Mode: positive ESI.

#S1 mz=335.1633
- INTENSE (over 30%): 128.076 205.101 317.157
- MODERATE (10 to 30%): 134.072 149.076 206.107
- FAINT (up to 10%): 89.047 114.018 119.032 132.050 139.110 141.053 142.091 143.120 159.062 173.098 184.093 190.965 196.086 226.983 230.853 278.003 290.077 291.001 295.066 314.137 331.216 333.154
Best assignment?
Ion formula probably C17H23N2O5+. This scan alone may not settle the call. RT 2.7 min.
Ranked candidates for C17H22N2O5 [M+H]+: O=C1COC(c2ccc(NC(=O)C3CCOCC3)cc2)C(CO)N1, p=0.20; other, p=0.80

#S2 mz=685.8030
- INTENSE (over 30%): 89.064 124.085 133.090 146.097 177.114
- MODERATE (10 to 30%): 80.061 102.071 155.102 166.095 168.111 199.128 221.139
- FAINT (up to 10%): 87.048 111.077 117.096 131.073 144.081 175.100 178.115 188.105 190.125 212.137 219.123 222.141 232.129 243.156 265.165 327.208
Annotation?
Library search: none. Formula: undetermined. Low-mass fragments fit 146.097 C10H12N+, 144.081 C10H10N+. RT 4.3 min.

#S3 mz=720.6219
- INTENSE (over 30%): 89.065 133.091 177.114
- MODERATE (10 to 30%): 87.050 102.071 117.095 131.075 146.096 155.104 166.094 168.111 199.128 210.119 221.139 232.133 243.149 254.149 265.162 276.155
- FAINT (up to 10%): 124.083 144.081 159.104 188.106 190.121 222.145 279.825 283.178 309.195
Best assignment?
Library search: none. Formula: undetermined. Low-mass fragments fit 146.096 C10H12N+, 144.081 C10H10N+. RT 4.3 min.

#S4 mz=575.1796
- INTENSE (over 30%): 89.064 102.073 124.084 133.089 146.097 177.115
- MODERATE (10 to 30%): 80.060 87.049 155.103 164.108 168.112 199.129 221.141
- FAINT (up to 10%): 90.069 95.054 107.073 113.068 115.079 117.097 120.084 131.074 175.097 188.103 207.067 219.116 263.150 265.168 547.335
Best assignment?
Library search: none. Formula: undetermined. Low-mass fragments fit 164.108 C10H14NO+, 146.097 C10H12N+. RT 4.3 min.

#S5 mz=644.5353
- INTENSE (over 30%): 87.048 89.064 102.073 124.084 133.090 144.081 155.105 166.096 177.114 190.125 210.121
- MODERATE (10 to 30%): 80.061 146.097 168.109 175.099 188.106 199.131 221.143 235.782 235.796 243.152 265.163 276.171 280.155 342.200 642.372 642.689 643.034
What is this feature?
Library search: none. Formula: undetermined. Low-mass fragments fit 146.097 C10H12N+, 144.081 C10H10N+. RT 4.3 min.

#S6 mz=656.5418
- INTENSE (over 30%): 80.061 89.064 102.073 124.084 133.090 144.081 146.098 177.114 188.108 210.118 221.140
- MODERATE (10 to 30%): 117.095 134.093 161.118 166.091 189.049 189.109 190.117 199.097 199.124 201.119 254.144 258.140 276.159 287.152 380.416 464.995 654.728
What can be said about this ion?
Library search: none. Formula: undetermined. Low-mass fragments fit 161.118 C8H17O3+, 146.098 C10H12N+, 144.081 C10H10N+. RT 4.3 min.

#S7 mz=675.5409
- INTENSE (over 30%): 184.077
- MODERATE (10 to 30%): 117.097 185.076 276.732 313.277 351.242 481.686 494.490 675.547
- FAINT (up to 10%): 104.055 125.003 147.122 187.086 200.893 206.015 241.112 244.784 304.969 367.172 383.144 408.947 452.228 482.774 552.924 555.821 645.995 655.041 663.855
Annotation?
Peaks explained: 494.490 C32H64NO2+, 187.086 C11H11N2O+, 184.077 C12H10NO+. Probably SM 32:1;O2, C37H75N2O6P, as [M+H]+. RT 5.3 min.

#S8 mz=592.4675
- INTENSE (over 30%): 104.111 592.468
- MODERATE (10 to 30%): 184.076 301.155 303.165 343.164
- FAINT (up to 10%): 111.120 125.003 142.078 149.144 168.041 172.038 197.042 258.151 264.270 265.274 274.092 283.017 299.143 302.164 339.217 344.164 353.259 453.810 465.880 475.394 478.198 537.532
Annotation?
Composition C32H67NO6P+; not identified further. This scan alone may not settle the call. RT 6.4 min.

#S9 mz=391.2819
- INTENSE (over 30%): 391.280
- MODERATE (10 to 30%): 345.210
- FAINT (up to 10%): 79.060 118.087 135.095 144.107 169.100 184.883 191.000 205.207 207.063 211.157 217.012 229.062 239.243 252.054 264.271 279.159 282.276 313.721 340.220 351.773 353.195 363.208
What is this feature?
Ion formula probably C22H40NaO4+. Another ion of the same compound would help confirm this. RT 7.3 min.

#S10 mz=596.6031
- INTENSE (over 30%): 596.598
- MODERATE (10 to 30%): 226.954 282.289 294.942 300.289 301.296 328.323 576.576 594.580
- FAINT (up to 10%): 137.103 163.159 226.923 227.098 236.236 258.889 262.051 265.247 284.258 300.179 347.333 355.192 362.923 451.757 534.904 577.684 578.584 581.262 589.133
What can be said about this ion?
Ion formula probably C38H78NO3+. This scan alone may not settle the call. RT 9.8 min.

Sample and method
Source: Homo sapiens
Acquired on: impact
Run details: time: day 24; clinical group: healthy; extract: ethanol-water (9:1); material: feces; method: C18 reverse phase, ESI positive, Maxis Impact HD
Project: Malawi Legume Study
Tags: Stool, metabolomics
